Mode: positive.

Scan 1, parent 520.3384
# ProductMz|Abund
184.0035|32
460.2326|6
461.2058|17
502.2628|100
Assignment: Composition C26H51NO7P+; not identified further. A better scan would help confirm this. Much of the strong signal is not assigned to this ion. Elutes at 431 s.

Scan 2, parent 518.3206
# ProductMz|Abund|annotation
146.9818|100|C2H5NaO4P+
313.2736|69|C19H37O3+
459.2481|100|C21H41NaO7P+ (C3H9N lost)
518.3221|23|C24H50NNaO7P+ precursor
Assignment: A weak lead: LPC 16:0, C24H50NO7P, [M+Na]+. Elutes at 432 s.

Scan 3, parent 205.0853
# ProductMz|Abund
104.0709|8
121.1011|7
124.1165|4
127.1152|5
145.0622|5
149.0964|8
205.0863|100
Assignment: Ion formula probably C12H13O3+. Elutes at 434 s.

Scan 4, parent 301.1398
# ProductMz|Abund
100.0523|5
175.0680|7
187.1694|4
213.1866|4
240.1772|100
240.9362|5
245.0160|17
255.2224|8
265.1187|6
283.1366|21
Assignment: Composition C16H22NaO4+; not identified further. Another ion of the same compound would help confirm this. Much of the strong signal is not assigned to this ion. Elutes at 435 s.

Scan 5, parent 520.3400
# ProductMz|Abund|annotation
104.1068|40|C5H14NO+
146.9817|8|
184.0732|100|C5H15NO4P+
461.2542|7|
502.3294|9|C26H49NO6P+ (H2O lost)
520.3391|21|C26H51NO7P+ precursor
Assignment: C26H51NO7P+; most likely C26H50NO7P as [M+H]+. No structure assigned. Likely class: Glycerophospholipids. Elutes at 439 s.

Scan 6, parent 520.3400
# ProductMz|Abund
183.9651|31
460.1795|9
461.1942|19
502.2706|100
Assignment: Composition C26H51NO7P+; not identified further. A better scan would help confirm this. Much of the strong signal is not assigned to this ion. Elutes at 440 s.

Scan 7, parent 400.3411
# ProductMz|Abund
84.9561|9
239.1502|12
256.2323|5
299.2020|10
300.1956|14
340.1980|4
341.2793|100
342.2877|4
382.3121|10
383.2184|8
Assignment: Ion formula probably C23H46NO4+. Much of the strong signal is not assigned to this ion. Elutes at 441 s.

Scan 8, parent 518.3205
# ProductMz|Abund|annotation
104.1068|10|C5H14NO+
146.9818|87|C2H5NaO4P+
313.2736|59|C19H37O3+
459.2481|100|C21H41NaO7P+ (C3H9N lost)
518.3226|21|C24H50NNaO7P+ precursor
Assignment: A weak lead: LPC 16:0, C24H50NO7P, [M+Na]+. Elutes at 442 s.

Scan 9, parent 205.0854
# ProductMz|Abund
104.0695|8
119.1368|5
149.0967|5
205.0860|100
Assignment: Ion formula probably C12H13O3+. A better scan would help confirm this. Elutes at 443 s.

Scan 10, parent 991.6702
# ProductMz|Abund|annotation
478.2584|18|C29H36NO5+
496.2729|100|C26H44NO4P2+
510.2890|6|
599.3628|25|
Assignment: Composition C48H101N2O14P2+; not identified further. A better scan would help confirm this. Elutes at 449 s.

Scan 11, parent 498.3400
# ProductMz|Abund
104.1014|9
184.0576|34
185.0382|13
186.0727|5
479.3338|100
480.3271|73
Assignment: Ion formula probably C27H48NO7+. A better scan would help confirm this. Elutes at 450 s.

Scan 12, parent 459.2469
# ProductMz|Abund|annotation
146.9817|31|C2H5NaO4P+
313.2734|25|C19H37O3+
415.2214|4|C19H37NaO6P+ (C2H4O lost)
459.2477|100|C21H41NaO7P+ precursor
Assignment: Tentatively C=COP(=O)(O)OCC(O)COC(=O)CCCCCCCCCCCCCCC or a related isomer (C21H41O7P, [M+Na]+). Elutes at 454 s.
Chance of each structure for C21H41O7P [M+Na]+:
- C=COP(=O)(O)OCC(O)COC(=O)CCCCCCCCCCCCCCC: 0.25
- CCCCCCCCCCCCCCCC(=O)OCC(O)COP1(=O)OCCO1 (in silico): 0.10
- none of these: 0.65

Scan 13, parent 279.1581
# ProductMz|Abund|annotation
95.0852|9|C7H11+
109.1011|8|C8H13+
123.1165|7|C9H15+
137.1324|4|C10H17+
149.0232|100|C8H5O3+
Assignment: Tentatively Dibutyl phthalate, CCCCOC(=O)c1ccccc1C(=O)OCCCC or a related isomer (C16H22O4, [M+H]+). Likely class: Benzene and substituted derivatives. Elutes at 454 s.
Chance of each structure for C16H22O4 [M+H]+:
- Dibutyl phthalate, CCCCOC(=O)c1ccccc1C(=O)OCCCC: 0.50
- Diisobutyl phthalate, CC(C)COC(=O)c1ccccc1C(=O)OCC(C)C: 0.07
- MEHP, CCCCC(CC)COC(=O)c1ccccc1C(=O)O: 0.05
- none of these: 0.38

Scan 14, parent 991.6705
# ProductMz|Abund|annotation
478.3281|19|C24H49NO6P+
496.2734|100|
510.3044|6|
599.3552|24|C28H56O11P+
Assignment: Composition C48H101N2O14P2+; not identified further. A better scan would help confirm this. Elutes at 459 s.

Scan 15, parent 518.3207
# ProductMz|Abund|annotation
104.1068|42|C5H14NO+
146.9818|8|C2H5NaO4P+
313.2739|5|C19H37O3+
459.2483|100|C21H41NaO7P+ (C3H9N lost)
518.3223|10|C24H50NNaO7P+ precursor
Assignment: Likely the lipid LPC 16:0 (C24H50NO7P, [M+Na]+). Elutes at 461 s.

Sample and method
Species: Homo sapiens
MS platform: LTQ Velos ETD
Method: LC-MS/MS lipidomics positive mode
Material: blood plasma
Clinical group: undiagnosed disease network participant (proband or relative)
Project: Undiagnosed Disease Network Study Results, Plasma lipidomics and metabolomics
